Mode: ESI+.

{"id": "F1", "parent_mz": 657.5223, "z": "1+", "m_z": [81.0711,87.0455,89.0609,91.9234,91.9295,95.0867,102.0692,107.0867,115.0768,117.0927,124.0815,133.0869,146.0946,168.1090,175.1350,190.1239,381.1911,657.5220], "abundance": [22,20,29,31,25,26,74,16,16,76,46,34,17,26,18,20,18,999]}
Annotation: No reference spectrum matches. No formula scored well. Fragments with one fitting formula: 133.0869 C6H13O3+. Commonly read as 133.0869 (polyethylene glycol unit), though other structures fit. Retention 6.4 min.

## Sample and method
Organism or sample type: Zea mays
Mass spectrometer: Q-Exactive
Method: Q-Exactive LC-MS/MS
Health: healthy
Dataset: 3D-Maize I
